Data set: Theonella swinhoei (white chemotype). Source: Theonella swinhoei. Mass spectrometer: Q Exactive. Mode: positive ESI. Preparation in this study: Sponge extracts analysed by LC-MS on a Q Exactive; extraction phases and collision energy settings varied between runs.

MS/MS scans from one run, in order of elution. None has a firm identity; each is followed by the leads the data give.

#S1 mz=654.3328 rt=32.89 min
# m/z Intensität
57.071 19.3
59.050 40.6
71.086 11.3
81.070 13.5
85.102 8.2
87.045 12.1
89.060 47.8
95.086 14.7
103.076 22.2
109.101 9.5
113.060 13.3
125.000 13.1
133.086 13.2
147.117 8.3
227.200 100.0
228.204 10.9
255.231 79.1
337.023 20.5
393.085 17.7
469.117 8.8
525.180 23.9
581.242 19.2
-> Fragments with one fitting formula: 113.060 C6H9O2+, 109.101 C8H13+, 103.076 C5H11O2+, 95.086 C7H11+, 89.060 C4H9O2+, 87.045 C4H7O2+, 85.102 C6H13+, 81.070 C6H9+, 71.086 C5H11+, 59.050 C3H7O+, 57.071 C4H9+.

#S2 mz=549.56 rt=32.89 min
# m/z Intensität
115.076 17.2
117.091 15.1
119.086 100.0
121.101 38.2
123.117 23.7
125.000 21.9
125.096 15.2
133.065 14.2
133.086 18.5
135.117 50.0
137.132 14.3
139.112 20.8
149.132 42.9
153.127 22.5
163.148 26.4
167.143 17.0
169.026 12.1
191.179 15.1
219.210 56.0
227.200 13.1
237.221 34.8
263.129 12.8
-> Fragments with one fitting formula: 137.132 C10H17+, 135.117 C10H15+, 123.117 C9H15+, 121.101 C9H13+, 119.086 C9H11+, 115.076 C6H11O2+.

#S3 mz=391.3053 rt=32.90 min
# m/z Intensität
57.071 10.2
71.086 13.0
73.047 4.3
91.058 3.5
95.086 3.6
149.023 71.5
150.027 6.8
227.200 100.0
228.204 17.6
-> Fragments with one fitting formula: 71.086 C5H11+, 57.071 C4H9+.

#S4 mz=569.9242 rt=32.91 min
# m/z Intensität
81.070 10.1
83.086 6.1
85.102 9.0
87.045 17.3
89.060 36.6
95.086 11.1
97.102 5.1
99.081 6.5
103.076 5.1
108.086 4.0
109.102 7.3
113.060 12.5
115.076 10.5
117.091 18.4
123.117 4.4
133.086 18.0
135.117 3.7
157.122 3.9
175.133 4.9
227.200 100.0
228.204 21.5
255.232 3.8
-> Fragments with one fitting formula: 115.076 C6H11O2+, 113.060 C6H9O2+, 109.102 C8H13+, 103.076 C5H11O2+, 99.081 C6H11O+, 97.102 C7H13+, 95.086 C7H11+, 89.060 C4H9O2+, 87.045 C4H7O2+, 85.102 C6H13+, 83.086 C6H11+, 81.070 C6H9+.

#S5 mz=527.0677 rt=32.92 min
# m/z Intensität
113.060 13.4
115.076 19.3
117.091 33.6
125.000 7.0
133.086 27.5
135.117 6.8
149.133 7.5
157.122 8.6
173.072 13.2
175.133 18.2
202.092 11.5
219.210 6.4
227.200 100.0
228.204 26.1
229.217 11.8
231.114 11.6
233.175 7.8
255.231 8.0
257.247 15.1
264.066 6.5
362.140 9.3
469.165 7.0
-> Fragments with one fitting formula: 149.133 C11H17+, 135.117 C10H15+, 117.091 C6H13O2+, 115.076 C6H11O2+, 113.060 C6H9O2+.

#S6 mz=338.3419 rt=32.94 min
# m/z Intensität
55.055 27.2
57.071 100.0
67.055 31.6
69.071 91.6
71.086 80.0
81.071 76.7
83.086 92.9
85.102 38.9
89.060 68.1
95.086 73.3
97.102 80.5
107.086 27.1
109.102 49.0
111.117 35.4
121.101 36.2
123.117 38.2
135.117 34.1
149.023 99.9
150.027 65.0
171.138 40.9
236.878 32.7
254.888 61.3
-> Fragments with one fitting formula: 135.117 C10H15+, 123.117 C9H15+, 121.101 C9H13+, 111.117 C8H15+, 109.102 C8H13+, 107.086 C8H11+, 97.102 C7H13+, 95.086 C7H11+, 89.060 C4H9O2+, 85.102 C6H13+, 83.086 C6H11+, 81.071 C6H9+, 71.086 C5H11+, 69.071 C5H9+, 67.055 C5H7+, 57.071 C4H9+, 55.055 C4H7+.

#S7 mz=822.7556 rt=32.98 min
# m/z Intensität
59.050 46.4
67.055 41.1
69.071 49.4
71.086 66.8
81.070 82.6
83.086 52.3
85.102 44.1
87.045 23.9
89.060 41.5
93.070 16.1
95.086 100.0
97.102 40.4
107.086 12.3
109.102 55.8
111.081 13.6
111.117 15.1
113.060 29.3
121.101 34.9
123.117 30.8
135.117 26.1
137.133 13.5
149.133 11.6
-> Fragments with one fitting formula: 149.133 C11H17+, 137.133 C10H17+, 135.117 C10H15+, 123.117 C9H15+, 121.101 C9H13+, 113.060 C6H9O2+, 111.117 C8H15+, 111.081 C7H11O+, 109.102 C8H13+, 107.086 C8H11+, 97.102 C7H13+, 95.086 C7H11+, 93.070 C7H9+, 89.060 C4H9O2+, 87.045 C4H7O2+, 85.102 C6H13+, 83.086 C6H11+, 81.070 C6H9+, 71.086 C5H11+, 69.071 C5H9+, 67.055 C5H7+, 59.050 C3H7O+.

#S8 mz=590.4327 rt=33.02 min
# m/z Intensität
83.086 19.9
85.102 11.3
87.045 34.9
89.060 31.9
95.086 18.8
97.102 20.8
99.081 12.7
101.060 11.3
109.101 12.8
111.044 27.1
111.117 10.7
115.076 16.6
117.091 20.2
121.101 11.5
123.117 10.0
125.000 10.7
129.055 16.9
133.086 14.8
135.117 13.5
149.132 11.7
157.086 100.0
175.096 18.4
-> Fragments with one fitting formula: 149.132 C11H17+, 135.117 C10H15+, 123.117 C9H15+, 121.101 C9H13+, 115.076 C6H11O2+, 111.117 C8H15+, 111.044 C6H7O2+, 109.101 C8H13+, 101.060 C5H9O2+, 99.081 C6H11O+, 97.102 C7H13+, 95.086 C7H11+, 89.060 C4H9O2+, 87.045 C4H7O2+, 85.102 C6H13+, 83.086 C6H11+.

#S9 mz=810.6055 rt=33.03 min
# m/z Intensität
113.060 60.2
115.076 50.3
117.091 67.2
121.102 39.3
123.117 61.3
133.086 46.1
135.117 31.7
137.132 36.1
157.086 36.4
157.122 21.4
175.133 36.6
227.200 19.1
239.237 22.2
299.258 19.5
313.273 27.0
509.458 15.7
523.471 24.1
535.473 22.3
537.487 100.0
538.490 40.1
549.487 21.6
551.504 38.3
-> Fragments with one fitting formula: 137.132 C10H17+, 135.117 C10H15+, 123.117 C9H15+, 121.102 C9H13+, 115.076 C6H11O2+, 113.060 C6H9O2+.

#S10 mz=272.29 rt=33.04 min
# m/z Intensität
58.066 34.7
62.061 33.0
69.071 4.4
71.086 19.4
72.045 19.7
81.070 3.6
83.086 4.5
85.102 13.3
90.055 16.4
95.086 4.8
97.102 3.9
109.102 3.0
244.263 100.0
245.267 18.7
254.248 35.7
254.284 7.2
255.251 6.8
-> Fragments with one fitting formula: 72.045 C3H6NO+, 71.086 C5H11+, 62.061 C2H8NO+, 58.066 C3H8N+.

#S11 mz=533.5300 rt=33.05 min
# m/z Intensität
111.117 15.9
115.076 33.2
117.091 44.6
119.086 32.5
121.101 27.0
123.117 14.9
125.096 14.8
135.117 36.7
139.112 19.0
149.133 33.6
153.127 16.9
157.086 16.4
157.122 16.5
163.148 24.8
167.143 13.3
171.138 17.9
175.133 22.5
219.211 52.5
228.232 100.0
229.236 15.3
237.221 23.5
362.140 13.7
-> Fragments with one fitting formula: 163.148 C12H19+, 149.133 C11H17+, 135.117 C10H15+, 123.117 C9H15+, 121.101 C9H13+, 119.086 C9H11+, 117.091 C6H13O2+, 115.076 C6H11O2+, 111.117 C8H15+.

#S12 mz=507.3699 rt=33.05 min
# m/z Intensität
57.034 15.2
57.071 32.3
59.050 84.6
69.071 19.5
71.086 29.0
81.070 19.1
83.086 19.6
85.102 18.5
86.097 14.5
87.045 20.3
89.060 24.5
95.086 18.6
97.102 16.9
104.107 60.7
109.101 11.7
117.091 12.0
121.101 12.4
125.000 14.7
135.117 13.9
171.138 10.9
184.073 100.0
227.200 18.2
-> Fragments with one fitting formula: 135.117 C10H15+, 121.101 C9H13+, 117.091 C6H13O2+, 109.101 C8H13+, 104.107 C5H14NO+, 97.102 C7H13+, 95.086 C7H11+, 89.060 C4H9O2+, 87.045 C4H7O2+, 86.097 C5H12N+, 85.102 C6H13+, 83.086 C6H11+, 81.070 C6H9+, 71.086 C5H11+, 69.071 C5H9+, 59.050 C3H7O+, 57.071 C4H9+, 57.034 C3H5O+.

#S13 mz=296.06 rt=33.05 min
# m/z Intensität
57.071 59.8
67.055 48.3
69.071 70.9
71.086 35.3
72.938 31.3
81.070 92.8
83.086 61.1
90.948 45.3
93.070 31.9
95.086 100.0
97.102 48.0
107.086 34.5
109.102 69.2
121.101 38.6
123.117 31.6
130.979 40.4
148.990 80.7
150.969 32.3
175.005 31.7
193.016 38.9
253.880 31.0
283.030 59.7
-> Fragments with one fitting formula: 121.101 C9H13+, 107.086 C8H11+, 95.086 C7H11+, 93.070 C7H9+, 83.086 C6H11+, 81.070 C6H9+, 71.086 C5H11+, 69.071 C5H9+, 67.055 C5H7+, 57.071 C4H9+.

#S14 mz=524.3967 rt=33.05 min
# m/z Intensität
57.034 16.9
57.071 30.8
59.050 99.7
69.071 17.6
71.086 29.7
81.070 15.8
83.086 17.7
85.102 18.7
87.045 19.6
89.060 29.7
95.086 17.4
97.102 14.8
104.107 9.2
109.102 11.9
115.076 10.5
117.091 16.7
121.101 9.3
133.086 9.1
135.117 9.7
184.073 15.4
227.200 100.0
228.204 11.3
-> Fragments with one fitting formula: 135.117 C10H15+, 121.101 C9H13+, 117.091 C6H13O2+, 115.076 C6H11O2+, 109.102 C8H13+, 104.107 C5H14NO+, 97.102 C7H13+, 95.086 C7H11+, 89.060 C4H9O2+, 87.045 C4H7O2+, 85.102 C6H13+, 83.086 C6H11+, 81.070 C6H9+, 71.086 C5H11+, 69.071 C5H9+, 59.050 C3H7O+, 57.071 C4H9+, 57.034 C3H5O+.

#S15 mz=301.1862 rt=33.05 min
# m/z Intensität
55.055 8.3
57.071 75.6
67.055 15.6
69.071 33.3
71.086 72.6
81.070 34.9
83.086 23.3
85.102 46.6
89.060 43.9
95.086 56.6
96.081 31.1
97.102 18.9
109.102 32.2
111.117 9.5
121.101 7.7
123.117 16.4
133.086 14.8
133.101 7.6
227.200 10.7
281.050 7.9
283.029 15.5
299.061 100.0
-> Fragments with one fitting formula: 97.102 C7H13+, 96.081 C6H10N+, 95.086 C7H11+, 89.060 C4H9O2+, 85.102 C6H13+, 83.086 C6H11+, 81.070 C6H9+, 71.086 C5H11+, 69.071 C5H9+, 67.055 C5H7+, 57.071 C4H9+, 55.055 C4H7+.

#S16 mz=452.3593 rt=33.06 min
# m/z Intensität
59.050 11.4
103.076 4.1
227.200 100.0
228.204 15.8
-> Fragments with one fitting formula: 59.050 C3H7O+.

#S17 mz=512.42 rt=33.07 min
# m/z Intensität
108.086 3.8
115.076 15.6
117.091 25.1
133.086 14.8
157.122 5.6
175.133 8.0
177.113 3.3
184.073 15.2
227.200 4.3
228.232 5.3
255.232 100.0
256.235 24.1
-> Fragments with one fitting formula: 117.091 C6H13O2+, 115.076 C6H11O2+.

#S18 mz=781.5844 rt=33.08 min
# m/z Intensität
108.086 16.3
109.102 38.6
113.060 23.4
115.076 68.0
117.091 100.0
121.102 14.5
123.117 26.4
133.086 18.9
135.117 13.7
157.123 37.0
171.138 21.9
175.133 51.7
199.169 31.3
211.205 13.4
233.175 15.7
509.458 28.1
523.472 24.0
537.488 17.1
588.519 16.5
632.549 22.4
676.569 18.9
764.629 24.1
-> Fragments with one fitting formula: 135.117 C10H15+, 123.117 C9H15+, 121.102 C9H13+, 117.091 C6H13O2+, 115.076 C6H11O2+, 113.060 C6H9O2+, 109.102 C8H13+.

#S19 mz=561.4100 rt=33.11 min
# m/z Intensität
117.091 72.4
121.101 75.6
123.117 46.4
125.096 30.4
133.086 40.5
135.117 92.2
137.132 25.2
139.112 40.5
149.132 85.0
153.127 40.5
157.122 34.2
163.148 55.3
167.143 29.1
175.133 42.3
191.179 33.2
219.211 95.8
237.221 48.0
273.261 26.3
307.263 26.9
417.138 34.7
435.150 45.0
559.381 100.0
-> Fragments with one fitting formula: 149.132 C11H17+, 137.132 C10H17+, 135.117 C10H15+, 123.117 C9H15+, 121.101 C9H13+, 117.091 C6H13O2+.

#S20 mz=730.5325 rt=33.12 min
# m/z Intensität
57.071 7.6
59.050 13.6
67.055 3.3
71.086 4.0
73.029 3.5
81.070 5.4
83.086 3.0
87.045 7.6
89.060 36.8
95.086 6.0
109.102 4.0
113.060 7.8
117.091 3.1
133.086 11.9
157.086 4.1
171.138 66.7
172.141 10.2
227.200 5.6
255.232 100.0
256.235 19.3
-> Fragments with one fitting formula: 113.060 C6H9O2+, 95.086 C7H11+, 89.060 C4H9O2+, 87.045 C4H7O2+, 81.070 C6H9+, 59.050 C3H7O+, 57.071 C4H9+.

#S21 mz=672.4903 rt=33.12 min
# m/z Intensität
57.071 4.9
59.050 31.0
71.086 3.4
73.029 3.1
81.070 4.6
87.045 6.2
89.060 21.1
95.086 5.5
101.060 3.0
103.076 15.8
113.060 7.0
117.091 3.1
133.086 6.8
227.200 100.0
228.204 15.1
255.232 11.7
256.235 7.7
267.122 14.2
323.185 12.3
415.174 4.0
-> Fragments with one fitting formula: 113.060 C6H9O2+, 103.076 C5H11O2+, 95.086 C7H11+, 89.060 C4H9O2+, 87.045 C4H7O2+, 59.050 C3H7O+.

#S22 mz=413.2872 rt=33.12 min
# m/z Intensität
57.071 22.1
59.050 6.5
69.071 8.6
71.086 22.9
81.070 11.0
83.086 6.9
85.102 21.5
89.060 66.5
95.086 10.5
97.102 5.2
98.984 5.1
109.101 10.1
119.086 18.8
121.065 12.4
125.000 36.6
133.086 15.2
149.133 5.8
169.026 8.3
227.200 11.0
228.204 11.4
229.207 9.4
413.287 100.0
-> Fragments with one fitting formula: 149.133 C11H17+, 119.086 C9H11+, 109.101 C8H13+, 97.102 C7H13+, 95.086 C7H11+, 89.060 C4H9O2+, 85.102 C6H13+, 83.086 C6H11+, 81.070 C6H9+, 71.086 C5H11+, 69.071 C5H9+, 59.050 C3H7O+, 57.071 C4H9+.
